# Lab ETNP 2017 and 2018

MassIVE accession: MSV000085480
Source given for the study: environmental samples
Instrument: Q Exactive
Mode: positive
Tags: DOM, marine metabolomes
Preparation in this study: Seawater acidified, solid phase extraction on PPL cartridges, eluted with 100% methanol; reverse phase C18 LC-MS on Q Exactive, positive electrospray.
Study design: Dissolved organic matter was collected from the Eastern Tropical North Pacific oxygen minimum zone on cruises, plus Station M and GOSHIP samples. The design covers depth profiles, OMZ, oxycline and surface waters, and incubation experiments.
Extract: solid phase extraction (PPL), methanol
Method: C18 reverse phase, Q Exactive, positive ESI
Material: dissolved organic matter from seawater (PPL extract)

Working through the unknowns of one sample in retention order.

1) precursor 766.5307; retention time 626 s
85.1013   19.4 "C6H13+"
87.0442   27.3 "C4H7O2+"
89.0598   100.0 "C4H9O2+"
121.0648   14.3 "C8H9O+"
131.0703   10.2 "C6H11O3+"
133.0860   65.6 "C6H13O3+"
147.0804   9.9 "C10H11O+"
177.1124   17.9 "C8H17O4+"
247.2059   22.6 "C17H27O+"
291.2321   30.0 "C19H31O2+"
Annotation?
Tentatively CCCCCCCCCc1ccc(OCCOCCOCCOCCOCCOCCOCCOCCOCCOCCOCCOCCO)cc1 or a related isomer (C39H72O13, [M+NH4]+). (p = 0.52).
Candidates for C39H72O13 [M+NH4]+, with the chance of each: CCCCCCCCCc1ccc(OCCOCCOCCOCCOCCOCCOCCOCCOCCOCCOCCOCCO)cc1 0.33 | CCCCCCC(C)(C)c1ccc(OCCOCCOCCOCCOCCOCCOCCOCCOCCOCCOCCOCCO)cc1 0.04 | something else 0.63

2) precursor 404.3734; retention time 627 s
83.0858   10.0 "C6H11+"
95.0858   3.8
100.1121   100.0
113.0597   36.7 "C6H9O2+"
274.2741   4.0
283.2632   34.8
284.2674   3.1
285.2697   6.7
363.1941   4.4
386.2700   5.1
Annotation?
Ion formula probably C23H50NO4+. (p = 0.58)

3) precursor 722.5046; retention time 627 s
85.1013   21.0 "C6H13+"
87.0442   24.3 "C4H7O2+"
89.0598   100.0 "C4H9O2+"
121.0648   15.9 "C8H9O+"
131.0704   10.2 "C6H11O3+"
133.0859   70.9 "C6H13O3+"
147.0804   11.2 "C10H11O+"
177.1124   20.3 "C8H17O4+"
247.2058   24.2 "C17H27O+"
291.2320   34.1 "C19H31O2+"
Identity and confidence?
Tentatively CCCCCCCCCc1ccc(OCCOCCOCCOCCOCCOCCOCCOCCOCCOCCOCCO)cc1 or a related isomer (C37H68O12, [M+NH4]+). (p = 0.52).
Candidates for C37H68O12 [M+NH4]+, with the chance of each: CCCCCCCCCc1ccc(OCCOCCOCCOCCOCCOCCOCCOCCOCCOCCOCCO)cc1 0.37 | CCCCCCC(C)(C)c1ccc(OCCOCCOCCOCCOCCOCCOCCOCCOCCOCCOCCO)cc1 0.11 | CCC(C)CCC(CC)c1ccc(OCCOCCOCCOCCOCCOCCOCCOCCOCCOCCOCCO)cc1 0.06 | something else 0.46

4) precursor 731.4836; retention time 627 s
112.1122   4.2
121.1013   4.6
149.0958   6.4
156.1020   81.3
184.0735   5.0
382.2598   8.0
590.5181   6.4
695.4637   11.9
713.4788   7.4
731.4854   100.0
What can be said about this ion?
Candidate ion formulas, none certain: C41H67N2O9+ (score 0.33, explains 89%). Losses from the precursor: 2 H2O to 695.4637. By mass alone: 156.1020 C8H14NO2+, 149.0958 C10H13O+, 121.1013 C9H13+, 112.1122 C7H14N+.

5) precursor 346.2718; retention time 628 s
91.0541   3.4 "C7H7+"
95.0856   0.8 "C7H11+"
208.0997   1.2
254.2485   1.7 "C16H32NO+ (C4H5NaO lost)"
298.3107   2.0
304.8998   1.5
322.9102   3.5
328.2635   0.8
329.2135   0.9
346.2729   100.0 "C20H37NNaO2+ (precursor)"
Best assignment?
Ion formula probably C20H37NNaO2+. This ion alone may not settle the call. (p = 0.81)

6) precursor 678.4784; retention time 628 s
85.1013   21.6 "C6H13+"
87.0441   22.5 "C4H7O2+"
89.0597   100.0 "C4H9O2+"
121.0647   16.6 "C8H9O+"
133.0858   75.2 "C6H13O3+"
147.0803   12.6 "C10H11O+"
149.0962   11.2 "C10H13O+"
177.1122   21.2 "C8H17O4+"
247.2056   22.3 "C17H27O+"
291.2318   35.6 "C19H31O2+"
What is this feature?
Tentatively CCCCCCCCCc1ccc(OCCOCCOCCOCCOCCOCCOCCOCCOCCOCCO)cc1 or a related isomer (C35H64O11, [M+NH4]+). Likely class: Phenol ethers. (p = 0.52).
Candidates for C35H64O11 [M+NH4]+, with the chance of each: CCCCCCCCCc1ccc(OCCOCCOCCOCCOCCOCCOCCOCCOCCOCCO)cc1 0.18 | CCCCCCC(C)(C)c1ccc(OCCOCCOCCOCCOCCOCCOCCOCCOCCOCCO)cc1 0.14 | CC(C)CC(C)CC(C)c1ccc(OCCOCCOCCOCCOCCOCCOCCOCCOCCOCCO)cc1 0.06 | something else 0.62

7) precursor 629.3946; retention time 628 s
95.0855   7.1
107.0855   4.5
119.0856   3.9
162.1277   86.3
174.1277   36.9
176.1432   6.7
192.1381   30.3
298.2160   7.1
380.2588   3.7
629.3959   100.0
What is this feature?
Candidate ion formulas, none certain: C39H53N2O5+ (score 0.43, explains 100%). By mass alone: 174.1277 C12H16N+, 162.1277 C11H16N+, 107.0855 C8H11+, 95.0855 C7H11+.

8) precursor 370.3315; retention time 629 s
81.0700   21.2 "C6H9+"
85.1012   24.6 "C6H13+"
89.0597   30.3
95.0855   23.4 "C7H11+"
121.0647   69.9 "C8H9O+"
133.0859   19.2
165.0909   55.5 "C10H13O2+"
227.1277   100.0
335.2945   45.0 "C22H39O2+ (H2O + NH3 lost)"
352.3213   19.0 "C22H42NO2+ (H2O lost)"
Best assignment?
Ion formula probably C22H44NO3+. (p = 0.69)

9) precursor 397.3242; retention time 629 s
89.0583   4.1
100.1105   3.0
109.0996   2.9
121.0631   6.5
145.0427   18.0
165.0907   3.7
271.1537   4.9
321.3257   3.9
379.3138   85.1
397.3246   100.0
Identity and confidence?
Candidate ion formulas, none certain: C23H45N2OS+ (score 0.25, explains 45%). Losses from the precursor: H2O to 379.3138.

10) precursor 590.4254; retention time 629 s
85.1012   20.1 "C6H13+"
87.0440   14.1 "C4H7O2+"
89.0597   100.0
121.0647   27.5 "C8H9O+"
133.0858   75.0
165.0909   18.6 "C10H13O2+"
177.1121   22.8
247.2056   26.2 "C17H27O+"
291.2317   44.9 "C19H31O2+"
573.3990   22.5 "C31H57O9+ (NH3 lost)"
What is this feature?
Tentatively CCCCCCCCCc1ccc(OCCOCCOCCOCCOCCOCCOCCOCCO)cc1 or a related isomer (C31H56O9, [M+NH4]+). Likely class: Phenol ethers. (p = 0.52).
Candidates for C31H56O9 [M+NH4]+, with the chance of each: CCCCCCCCCc1ccc(OCCOCCOCCOCCOCCOCCOCCOCCO)cc1 0.30 | CCCCCCC(C)(C)c1ccc(OCCOCCOCCOCCOCCOCCOCCOCCO)cc1 0.20 | something else 0.50

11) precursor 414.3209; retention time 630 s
85.1012   19.9 "C6H13+"
89.0597   43.5
93.0698   6.5 "C7H9+"
121.0647   61.7 "C8H9O+"
133.0858   22.7
165.0909   41.7 "C10H13O2+"
177.1121   6.1
209.1170   11.2 "C12H17O3+"
271.1538   100.0 "C14H23O5+"
397.2946   8.6 "C23H41O5+ (NH3 lost)"
What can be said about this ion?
C23H44NO5+; most likely C23H40O5 as [M+NH4]+. No structure assigned. (p = 1.00).
Candidates for C23H40O5 [M+NH4]+, with the chance of each: CCCCCCC(C)(C)c1ccc(OCCOCCOCCOCCO)cc1 0.30 | something else 0.70

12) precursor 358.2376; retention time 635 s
81.0700   6.8 "C6H9+"
95.0855   4.5 "C7H11+"
123.1166   8.4 "C9H15+"
124.1200   4.7
140.1432   3.7 "C9H18N+"
309.2423   6.8
314.2479   9.1 "C21H32NO+ (CO2 lost)"
340.2276   4.1 "C22H30NO2+ (H2O lost)"
340.2666   4.8
358.2386   100.0 "C22H32NO3+ (precursor)"
Annotation?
C22H32NO3+; most likely C22H31NO3 as [M+H]+. No structure assigned. (p = 0.80).
Candidates for C22H31NO3 [M+H]+, with the chance of each: Epostane, CC1(O)CCC2C3CCC45OC4(C)C(O)=C(C#N)CC5(C)C3CCC21C 0.38 | CC1(O)CCC2C3CCC45OC4(C)C(=O)C(C#N)CC5(C)C3CCC21C 0.14 | CC12CCC3(CC1=CCC1C2CCC2(C)C1CCC2(O)C#N)OCCO3 0.04 | CC(C=CC1=C(C)CCCC1(C)C)=CC=CC(C)=CC(=O)NCC(=O)O 0.04 | something else 0.40

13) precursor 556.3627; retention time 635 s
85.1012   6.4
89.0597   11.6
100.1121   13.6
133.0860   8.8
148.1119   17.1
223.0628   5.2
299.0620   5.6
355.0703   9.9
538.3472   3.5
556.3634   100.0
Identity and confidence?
By mass alone: 148.1119 C10H14N+, 133.0860 C6H13O3+, 100.1121 C6H14N+, 89.0597 C4H9O2+, 85.1012 C6H13+. Commonly read as 133.0860 (polyethylene glycol unit), 89.0597 (polyethylene glycol unit), though other structures fit.

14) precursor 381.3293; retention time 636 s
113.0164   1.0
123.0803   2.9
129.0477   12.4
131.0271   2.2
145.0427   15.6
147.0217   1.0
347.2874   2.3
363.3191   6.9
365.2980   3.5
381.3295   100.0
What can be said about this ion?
Losses from the precursor: H2O to 363.3191. By mass alone: 123.0803 C8H11O+.

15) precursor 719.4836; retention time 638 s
95.0855   4.7 "C7H11+"
156.1020   72.1 "C8H14NO2+"
184.0733   8.0 "C9H12O4+•"
187.1120   4.7 "C13H15O+"
564.5108   4.7
578.5229   9.5
665.4547   7.3
683.4625   11.6 "C40H63N2O7+ (2 H2O lost)"
701.4730   24.9 "C40H65N2O8+ (H2O lost)"
719.4838   100.0 "C40H67N2O9+ (precursor)"
Identity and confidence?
Ion formula probably C40H67N2O9+. (p = 0.78)

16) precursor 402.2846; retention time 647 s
81.0700   2.0
83.0854   1.4
95.0857   1.8
109.1009   1.7
122.0963   1.7
283.2631   100.0 "C18H35O2+"
286.2013   4.5 "C15H28NO4+"
348.2682   2.7
361.2729   1.4
384.2484   5.3
What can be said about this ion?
C21H40NO6+; most likely C21H36O6 as [M+NH4]+. No structure assigned. A better scan would help confirm this. (p = 0.75)

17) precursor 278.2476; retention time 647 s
81.0700   90.2 "C6H9+"
95.0854   87.5 "C7H11+"
109.1011   56.8 "C8H13+"
121.1010   34.6 "C9H13+"
123.1167   35.4 "C9H15+"
135.1167   29.8 "C10H15+"
163.1479   29.0 "C12H19+"
243.2105   49.5 "C18H27+ (H2O + NH3 lost)"
261.2211   85.3 "C18H29O+ (NH3 lost)"
278.2475   100.0 "C18H32NO+ (precursor)"
Identity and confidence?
Probably FA 18:3 amide, C18H31NO, as [M+H]+. (p = 0.76)

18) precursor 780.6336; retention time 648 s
86.0964   8.4 "C5H12N+"
95.0855   1.6
104.1069   100.0 "C5H14NO+"
121.1014   1.5
132.1018   24.3 "C6H14NO2+"
178.1069   4.6 "C7H16NO4+"
184.0732   12.1 "C9H12O4+•"
374.3017   1.6
498.3819   2.7
780.6353   92.8 "C46H86NO8+ (precursor)"
Best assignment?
C46H86NO8+; most likely C46H86NO8 as [M]+. No structure assigned. Likely class: Glycerolipids. (p = 0.88)

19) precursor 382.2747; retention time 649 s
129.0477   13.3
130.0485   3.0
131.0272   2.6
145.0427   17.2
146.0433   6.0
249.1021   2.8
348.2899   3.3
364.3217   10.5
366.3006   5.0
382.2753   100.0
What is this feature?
Unassigned.

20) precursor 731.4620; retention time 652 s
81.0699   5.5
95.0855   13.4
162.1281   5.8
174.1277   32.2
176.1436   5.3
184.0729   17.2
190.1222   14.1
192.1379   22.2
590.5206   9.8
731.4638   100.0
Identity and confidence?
Candidate ion formulas, none certain: C44H63N2O7+ (score 0.46, explains 90%). By mass alone: 174.1277 C12H16N+, 162.1281 C11H16N+, 95.0855 C7H11+, 81.0699 C6H9+.

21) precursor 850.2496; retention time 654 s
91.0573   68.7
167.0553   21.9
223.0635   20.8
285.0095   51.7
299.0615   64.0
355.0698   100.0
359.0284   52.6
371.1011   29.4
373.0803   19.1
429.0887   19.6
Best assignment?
Likely siloxane background ion. (p = 0.95)

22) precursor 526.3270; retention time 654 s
98.0963   4.6 "C6H12N+"
140.1180   4.3 "C7H14N3+"
224.1394   4.5 "C11H18N3O2+"
258.1600   3.5 "C15H20N3O+"
308.1965   1.9 "C16H26N3O3+"
340.2269   2.3 "C22H30NO2+"
382.2487   11.5 "C23H32N3O2+"
442.2697   19.4 "C25H36N3O4+ (C5H8O lost)"
466.3060   5.6 "C28H40N3O3+ (C2H4O2 lost)"
526.3271   100.0 "C30H44N3O5+ (precursor)"
Identity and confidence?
C30H44N3O5+; most likely C30H43N3O5 as [M+H]+. No structure assigned. (p = 0.84)

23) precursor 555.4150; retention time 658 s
119.0855   5.7 "C9H11+"
121.1010   8.4 "C9H13+"
122.0965   7.1 "C8H12N+"
147.1167   6.7 "C11H15+"
161.1325   13.1 "C12H17+"
189.1272   8.8 "C13H17O+"
331.2749   9.1 "C21H35N2O+"
349.2844   19.5 "C21H37N2O2+"
356.0695   7.3
555.4185   100.0 "C34H55N2O4+ (precursor)"
Best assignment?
C34H55N2O4+; most likely C34H54N2O4 as [M+H]+. No structure assigned. (p = 0.79)

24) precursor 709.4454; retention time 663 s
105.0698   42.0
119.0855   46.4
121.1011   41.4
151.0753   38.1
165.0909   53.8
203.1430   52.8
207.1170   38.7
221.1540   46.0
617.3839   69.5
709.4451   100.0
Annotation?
Candidate ion formulas, none certain: C46H61O6+ (score 0.62, explains 100%). Top candidate: [M+H]+ of C46H60O6. Assuming C46H61O6+: peaks explained: 617.3839 C39H53O6+, 221.1540 C14H21O2+, 207.1170 C16H15+, 203.1430 C14H19O+, 165.0909 C10H13O2+, 151.0753 C9H11O2+, 121.1011 C9H13+, 119.0855 C9H11+, 105.0698 C8H9+.

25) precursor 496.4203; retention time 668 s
83.0856   9.0 "C6H11+"
85.1014   15.3 "C6H13+"
89.0597   100.0
100.1118   8.5
109.1013   6.8 "C8H13+"
133.0859   58.7
177.1123   19.2
283.1747   19.0 "C12H27O7+"
285.2780   7.6
479.3945   23.1 "C26H55O7+ (NH3 lost)"
Identity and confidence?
Tentatively 3,6,9,12,15,18-Hexaoxadotriacontan-1-ol, CCCCCCCCCCCCCCOCCOCCOCCOCCOCCOCCO or a related isomer (C26H54O7, [M+NH4]+). Likely class: Organooxygen compounds. (p = 0.58).
Candidates for C26H54O7 [M+NH4]+, with the chance of each: 3,6,9,12,15,18-Hexaoxadotriacontan-1-ol, CCCCCCCCCCCCCCOCCOCCOCCOCCOCCOCCO 0.58 | something else 0.42

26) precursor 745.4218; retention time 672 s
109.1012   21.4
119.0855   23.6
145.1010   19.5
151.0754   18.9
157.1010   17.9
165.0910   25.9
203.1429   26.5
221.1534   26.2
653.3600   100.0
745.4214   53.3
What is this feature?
Candidate ion formulas, none certain: C34H65O17+ (score 0.69, explains 100%); C45H62O7P+ (score 0.24, explains 100%). Top candidate: [M+H]+ of C34H64O17. Assuming C34H65O17+: peaks explained: 653.3600 C27H57O17+, 221.1534 C14H21O2+, 203.1429 C14H19O+, 165.0910 C10H13O2+, 157.1010 C12H13+, 151.0754 C9H11O2+, 145.1010 C11H13+, 119.0855 C9H11+, 109.1012 C8H13+.

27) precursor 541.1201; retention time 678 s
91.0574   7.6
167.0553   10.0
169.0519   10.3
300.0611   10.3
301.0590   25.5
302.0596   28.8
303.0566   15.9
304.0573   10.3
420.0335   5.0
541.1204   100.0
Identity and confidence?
Unknown.

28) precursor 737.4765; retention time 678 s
105.0698   57.9 "C8H9+"
119.0855   68.7 "C9H11+"
121.1012   62.0 "C9H13+"
133.1009   55.3 "C10H13+"
145.1012   55.2 "C11H13+"
165.0909   77.1 "C10H13O2+"
203.1433   71.7 "C14H19O+"
221.1538   80.0 "C14H21O2+"
645.4147   100.0 "C41H57O6+ (C7H8 lost)"
737.4784   87.9 "C48H65O6+ (precursor)"
Which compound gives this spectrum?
Ion formula probably C48H65O6+. This ion alone may not settle the call. (p = 0.67)

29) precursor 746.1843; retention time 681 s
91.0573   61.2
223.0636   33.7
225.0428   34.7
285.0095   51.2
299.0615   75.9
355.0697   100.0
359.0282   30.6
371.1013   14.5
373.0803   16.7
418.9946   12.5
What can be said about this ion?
Likely siloxane background ion. (p = 0.95)

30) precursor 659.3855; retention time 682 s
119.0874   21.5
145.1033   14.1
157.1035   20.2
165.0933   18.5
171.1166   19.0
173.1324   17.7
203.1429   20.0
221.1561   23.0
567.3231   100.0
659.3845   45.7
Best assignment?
By mass alone: 173.1324 C13H17+, 171.1166 C13H15+.

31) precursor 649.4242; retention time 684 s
119.0855   39.7 "C9H11+"
133.1011   100.0 "C10H13+"
157.1013   40.1 "C12H13+"
165.0906   40.2 "C10H13O2+"
169.1008   34.7 "C13H13+"
203.1431   43.8 "C14H19O+"
221.1537   45.1 "C14H21O2+"
261.1632   32.8 "C20H21+"
557.3621   66.1 "C37H49O4+ (C7H8 lost)"
649.4250   58.4 "C44H57O4+ (precursor)"
Best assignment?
Ion formula probably C44H57O4+. (p = 0.72)

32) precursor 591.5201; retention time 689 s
81.0701   1.1
95.0853   2.0
209.2014   1.3
210.1852   100.0 "C13H24NO+"
227.2119   25.1 "C13H27N2O+"
474.4307   6.2 "C31H56NO2+"
491.4570   30.0 "C31H59N2O2+"
Annotation?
Ion formula probably C35H67N4O3+. (p = 0.57)

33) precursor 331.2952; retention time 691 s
88.0757   23.3 "C4H10NO+"
118.0862   5.5 "C5H12NO2+"
226.2529   11.7 "C15H32N+"
256.2633   4.9 "C16H34NO+ (C2H5NO2 lost)"
270.2791   100.0 "C17H36NO+ (CH3NO2 lost)"
282.2780   1.1
300.2896   7.5
What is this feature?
Ion formula probably C18H39N2O3+. (p = 0.78)

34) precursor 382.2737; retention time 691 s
91.0540   10.2 "C7H7+"
93.0699   8.8 "C7H9+"
95.0854   6.6 "C7H11+"
105.0698   8.3 "C8H9+"
119.0855   7.4 "C9H11+"
131.0853   6.6 "C10H11+"
145.0428   9.3
145.1012   6.9 "C11H13+"
204.1746   7.0 "C14H22N+"
382.2745   100.0 "C25H36NO2+ (precursor)"
What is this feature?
Ion formula probably C25H36NO2+. (p = 0.64)
